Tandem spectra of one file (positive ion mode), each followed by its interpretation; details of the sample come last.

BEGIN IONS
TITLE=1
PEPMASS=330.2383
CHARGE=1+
171.149 100 C9H19N2O+
199.144 41 C10H19N2O2+
312.163 18
86.097 16 C5H12N+
295.118 15
313.128 9
270.149 9
185.165 9 C10H21N2O+
231.170 9 C11H23N2O3+
277.110 9
249.112 8
277.140 8
295.154 7
289.113 5
203.107 5
182.117 4 C10H16NO2+
267.122 4
213.160 4 C11H21N2O2+
165.091 4
189.092 4
231.102 4
83.050 3
132.102 3
175.112 3
231.138 3
END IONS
[M+H]+ of C16H31N3O4; a weak lead is Ile-Val-Val, CCC(C)C(N)C(=O)NC(C(=O)NC(C(=O)O)C(C)C)C(C)C or something close to it. A better scan would help confirm this. tR 3.9 min.
Candidates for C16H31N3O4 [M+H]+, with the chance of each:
- Ile-Val-Val, CCC(C)C(N)C(=O)NC(C(=O)NC(C(=O)O)C(C)C)C(C)C: 0.14
- Leu-Val-Val, CC(C)CC(N)C(=O)NC(C(=O)NC(C(=O)O)C(C)C)C(C)C: 0.08
- other: 0.78

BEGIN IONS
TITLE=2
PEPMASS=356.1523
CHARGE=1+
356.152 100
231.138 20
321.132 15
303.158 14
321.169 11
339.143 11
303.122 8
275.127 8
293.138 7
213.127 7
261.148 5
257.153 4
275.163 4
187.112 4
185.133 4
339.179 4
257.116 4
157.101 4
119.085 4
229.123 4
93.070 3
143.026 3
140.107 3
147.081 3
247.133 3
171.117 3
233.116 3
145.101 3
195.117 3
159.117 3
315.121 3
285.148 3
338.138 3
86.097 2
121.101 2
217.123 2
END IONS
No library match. Formula: undetermined. By mass alone: 171.117 C13H15+, 159.117 C12H15+, 157.101 C12H13+, 145.101 C11H13+, 121.101 C9H13+, 119.085 C9H11+, 93.070 C7H9+, 86.097 C5H12N+. tR 5.1 min.

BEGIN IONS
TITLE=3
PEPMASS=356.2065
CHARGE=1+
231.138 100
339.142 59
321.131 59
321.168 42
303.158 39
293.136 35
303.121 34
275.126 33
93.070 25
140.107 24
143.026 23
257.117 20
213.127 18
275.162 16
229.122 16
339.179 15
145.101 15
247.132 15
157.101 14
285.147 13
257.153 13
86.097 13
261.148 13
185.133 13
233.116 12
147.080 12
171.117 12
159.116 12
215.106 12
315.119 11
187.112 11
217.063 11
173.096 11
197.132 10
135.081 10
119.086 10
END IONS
The ion is C18H30NO6+. A better scan would help confirm this. tR 5.1 min.

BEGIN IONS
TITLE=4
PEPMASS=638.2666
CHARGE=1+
86.097 100 C5H12N+
120.081 51 C8H10N+
263.104 38 C13H15N2O4+
245.077 27 C9H13N2O6+
243.134 27 C11H19N2O4+
235.108 19 C12H15N2O3+
215.139 18 C10H19N2O3+
217.097 15 C12H13N2O2+
201.123 14 C9H17N2O3+
376.185 13 C16H28N2O8+•
184.072 12 C7H10N3O3+
134.045 9 C4H8NO4+
102.056 6 C4H8NO2+
227.067 6 C9H11N2O5+
638.269 5 C28H40N5O12+ precursor
505.231 5 C24H33N4O8+
459.225 5 C23H31N4O6+
330.182 5 C18H24N3O3+
104.107 4 C5H14NO+
84.045 4 C4H6NO+
358.164 4
181.062 3
229.120 3
191.118 3
END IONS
Best ion formula, uncertain: C28H40N5O12+. tR 4.2 min.
Candidates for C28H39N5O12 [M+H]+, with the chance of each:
- CCC(C)C(NC(=O)C(CC(=O)O)NC(=O)C(N)Cc1ccccc1)C(=O)NC(CCC(=O)O)C(=O)NC(CC(=O)O)C(=O)O (in silico): 0.11
- other: 0.89

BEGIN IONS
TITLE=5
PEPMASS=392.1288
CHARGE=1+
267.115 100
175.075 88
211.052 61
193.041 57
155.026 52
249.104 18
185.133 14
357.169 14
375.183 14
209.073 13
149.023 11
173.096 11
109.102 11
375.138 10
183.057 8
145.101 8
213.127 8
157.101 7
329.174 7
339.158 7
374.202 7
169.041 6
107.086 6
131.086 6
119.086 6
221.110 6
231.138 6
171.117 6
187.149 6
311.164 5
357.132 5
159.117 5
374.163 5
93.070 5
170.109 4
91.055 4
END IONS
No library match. Formula: undetermined. By mass alone: 173.096 C12H13O+, 171.117 C13H15+, 159.117 C12H15+, 149.023 C8H5O3+, 145.101 C11H13+, 131.086 C10H11+, 119.086 C9H11+, 109.102 C8H13+, 107.086 C8H11+. tR 6.4 min.

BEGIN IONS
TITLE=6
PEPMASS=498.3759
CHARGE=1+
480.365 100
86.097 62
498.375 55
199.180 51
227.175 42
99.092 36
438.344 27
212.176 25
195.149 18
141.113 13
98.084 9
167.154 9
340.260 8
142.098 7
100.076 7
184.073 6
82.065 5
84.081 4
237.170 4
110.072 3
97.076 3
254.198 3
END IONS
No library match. Formula: undetermined. By mass alone: 142.098 C6H12N3O+, 100.076 C5H10NO+, 99.092 C5H11N2+, 86.097 C5H12N+, 82.065 C5H8N+. tR 4.3 min.

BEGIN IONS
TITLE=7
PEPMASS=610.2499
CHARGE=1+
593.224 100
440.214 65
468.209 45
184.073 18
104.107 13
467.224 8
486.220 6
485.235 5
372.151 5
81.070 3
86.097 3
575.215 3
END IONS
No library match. Formula candidates: C33H41ClN3O4S+ 0.23. By mass alone: 104.107 C5H14NO+. tR 7.2 min.

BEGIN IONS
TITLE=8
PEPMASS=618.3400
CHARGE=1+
184.073 100 C5H15NO4P+
104.107 48 C5H14NO+
86.097 17 C5H12N+
125.000 8 C2H6O4P+
600.331 6 C30H51NO9P+
618.347 5 C30H53NO10P+ precursor
END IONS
Tentatively the lipid PC 22:4;O2 (C30H52NO10P, [M+H]+). A better scan would help confirm this. tR 6.7 min.

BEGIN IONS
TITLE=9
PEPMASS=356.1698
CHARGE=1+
303.160 100
321.134 84 C17H21O6+
339.146 73
321.171 49
303.124 49 C17H19O5+
275.129 48 C16H19O4+
293.140 30
257.117 24 C16H17O3+
257.153 19
339.181 19
229.123 18 C15H17O2+
215.106 15 C14H15O2+
275.164 15
171.117 14 C13H15+
285.150 14
231.137 14
159.116 14 C12H15+
179.071 14 C10H11O3+
261.149 14 C16H21O3+
247.134 13 C15H19O3+
145.101 13 C11H13+
215.144 12 C15H19O+
201.128 12 C14H17O+
117.055 12 C5H9O3+
107.086 12 C8H11+
217.123 12 C14H17O2+
315.128 11
293.104 11
259.134 11 C16H19O3+
175.113 11 C12H15O+
213.128 11 C15H17O+
279.123 11 C15H19O5+
189.128 10 C13H17O+
185.133 10 C14H17+
261.113 10 C15H17O4+
119.086 10 C9H11+
END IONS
C17H26NO7+; most likely C17H22O7 as [M+NH4]+. No structure assigned. tR 4.4 min.

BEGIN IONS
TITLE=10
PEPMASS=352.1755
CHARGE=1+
142.086 100 C7H12NO2+
352.178 48 C18H26NO6+ precursor
125.060 43 C7H9O2+
335.152 42
317.139 26 C18H21O5+
334.165 23 C18H24NO5+
334.129 17
97.065 17 C6H9O+
271.134 12 C17H19O3+
335.114 10
299.129 9 C18H19O4+
81.070 8 C6H9+
145.101 8 C11H13+
194.045 7 C9H8NO4+
306.134 7 C16H20NO5+
288.126 7
187.112 7 C13H15O+
316.158 7
289.145 6
124.076 6 C7H10NO+
109.065 6 C7H9O+
229.122 6 C15H17O2+
317.107 6
334.201 5
274.145 5
86.097 5 C5H12N+
135.081 5 C9H11O+
105.070 5 C8H9+
203.107 5 C13H15O2+
201.091 5 C13H13O2+
316.121 5
278.213 5
149.096 5 C10H13O+
79.055 5 C6H7+
257.117 5 C16H17O3+
227.142 5
END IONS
Best ion formula, uncertain: C18H26NO6+. tR 4.2 min.

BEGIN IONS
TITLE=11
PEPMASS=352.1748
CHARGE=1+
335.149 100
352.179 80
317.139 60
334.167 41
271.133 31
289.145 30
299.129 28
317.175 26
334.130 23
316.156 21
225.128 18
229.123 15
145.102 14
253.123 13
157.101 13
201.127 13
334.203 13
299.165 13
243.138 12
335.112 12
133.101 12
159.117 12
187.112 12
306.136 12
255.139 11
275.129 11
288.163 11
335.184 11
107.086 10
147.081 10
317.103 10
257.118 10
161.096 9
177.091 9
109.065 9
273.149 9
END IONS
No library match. Formula: undetermined. Mass differences fit NH3 to 335.149, H2O + NH3 to 317.139. By mass alone: 159.117 C12H15+, 157.101 C12H13+, 145.102 C11H13+, 133.101 C10H13+, 109.065 C7H9O+, 107.086 C8H11+. tR 4.9 min.

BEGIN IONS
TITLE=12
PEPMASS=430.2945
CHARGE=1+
430.295 100 C26H40NO4+ precursor
96.081 85 C6H10N+
112.076 76 C6H10NO+
133.101 26 C10H13+
238.115 23
151.112 23 C10H15O+
107.086 21 C8H11+
93.070 20 C7H9+
109.065 19 C7H9O+
109.101 18 C8H13+
237.112 17 C13H17O4+
95.050 15 C6H7O+
95.086 15 C7H11+
209.117 13 C12H17O3+
121.065 13 C8H9O+
81.071 13 C6H9+
81.034 12 C5H5O+
412.240 12
91.055 12 C7H7+
119.086 12 C9H11+
121.102 12 C9H13+
210.120 12
105.070 11 C8H9+
145.101 11 C11H13+
169.122 10 C10H17O2+
294.178 9
159.117 9 C12H15+
267.196 9 C16H27O3+
295.190 9 C17H27O4+
147.117 9 C11H15+
157.101 8 C12H13+
277.180 8 C17H25O3+
79.055 8 C6H7+
94.065 8 C6H8N+
123.080 8 C8H11O+
149.096 8 C10H13O+
END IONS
Best ion formula, uncertain: C26H40NO4+. A better scan would help confirm this. tR 8.2 min.

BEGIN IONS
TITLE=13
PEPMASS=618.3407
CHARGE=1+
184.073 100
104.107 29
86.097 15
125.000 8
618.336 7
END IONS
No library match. Formula candidates: C30H53NO10P+ 0.57. The first would be C30H52NO10P as [M+H]+. If C30H53NO10P+: assigned ions: 184.073 C5H15NO4P+, 125.000 C2H6O4P+, 104.107 C5H14NO+, 86.097 C5H12N+. tR 8.1 min.

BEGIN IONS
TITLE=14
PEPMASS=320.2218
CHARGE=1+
320.222 100 C19H30NO3+ precursor
302.145 3
302.213 2 C19H28NO2+
302.177 2
303.132 1
274.146 1
256.136 1
81.070 1 C6H9+
95.086 1 C7H11+
121.101 1 C9H13+
279.122 1
133.102 1 C10H13+
215.106 1
284.164 1
97.065 1 C6H9O+
260.167 1
161.096 1 C11H13O+
275.137 1
105.070 1 C8H9+
145.102 1 C11H13+
284.131 1
171.117 1 C13H15+
79.055 1 C6H7+
109.101 1 C8H13+
165.091 1 C10H13O2+
214.127 1
147.080 1 C10H11O+
257.156 1
83.049 1 C5H7O+
84.082 1 C5H10N+
124.076 1 C7H10NO+
119.086 1 C9H11+
86.097 1 C5H12N+
232.133 1 C14H18NO2+
190.123 1 C12H16NO+
260.132 1
END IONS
Best ion formula, uncertain: C19H30NO3+. tR 4.4 min.
Candidates, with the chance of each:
- formestane, CC12CCC3C(CCC4=C(O)C(=O)CCC43C)C1CCC2=O as [M+NH4]+: 0.07
- CC12CCC3C(CCN4C(=O)CC(O)CCC34C)C1CCC2=O as [M+H]+: 0.04
- 19-hydroxyandrost-4-ene-3,17-dione, CC12CCC3C(CCC4=CC(=O)CCC43CO)C1CCC2=O as [M+NH4]+: 0.04
- other: 0.85

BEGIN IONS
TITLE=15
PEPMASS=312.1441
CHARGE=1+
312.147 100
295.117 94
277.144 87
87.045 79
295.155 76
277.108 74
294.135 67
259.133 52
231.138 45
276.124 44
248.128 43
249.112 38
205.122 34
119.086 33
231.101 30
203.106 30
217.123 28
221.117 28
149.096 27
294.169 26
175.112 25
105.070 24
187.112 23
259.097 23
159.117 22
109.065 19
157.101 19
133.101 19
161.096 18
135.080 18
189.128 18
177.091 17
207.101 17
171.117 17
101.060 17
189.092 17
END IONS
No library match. Formula: undetermined. Mass differences fit NH3 to 295.117, H2O to 294.135, H2O + NH3 to 277.108, 2 H2O to 276.124. By mass alone: 149.096 C10H13O+, 135.080 C9H11O+, 133.101 C10H13+, 119.086 C9H11+, 109.065 C7H9O+, 105.070 C8H9+, 101.060 C5H9O2+, 87.045 C4H7O2+. tR 4.5 min.

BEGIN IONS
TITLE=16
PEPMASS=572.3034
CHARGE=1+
126.022 100 C2H8NO3S+
402.267 95 C21H40NO4S+
277.252 18 C19H33O+
555.276 17
430.262 13 C22H40NO5S+
278.142 13
184.073 12 C9H12O4+•
81.071 11 C6H9+
259.242 11 C19H31+
95.086 10 C7H11+
123.117 9 C9H15+
109.102 9 C8H13+
320.189 8 C15H30NO4S+
290.142 7
384.256 5
264.127 5 C11H22NO4S+
83.086 5 C6H11+
412.252 4 C22H38NO4S+
147.117 4 C11H15+
149.132 4 C11H17+
306.174 4 C14H28NO4S+
97.102 4
292.157 4
107.086 4
105.070 4
104.107 3
161.133 3
165.164 3
108.012 3
135.117 3
111.081 3
END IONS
Best ion formula, uncertain: C24H50N3O8S2+. Another ion of the same compound would help confirm this. tR 7.1 min.

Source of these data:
Source given for the study: environmental samples
MS platform: Q Exactive
Study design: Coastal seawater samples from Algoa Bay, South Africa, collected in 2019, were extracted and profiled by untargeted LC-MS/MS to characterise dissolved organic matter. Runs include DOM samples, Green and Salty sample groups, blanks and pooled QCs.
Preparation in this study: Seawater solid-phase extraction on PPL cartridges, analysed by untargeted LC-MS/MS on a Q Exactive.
Extract: PPL solid-phase extraction
Material: coastal sea water DOM
Project: Coastla Survey from Algoa Bay South Africa
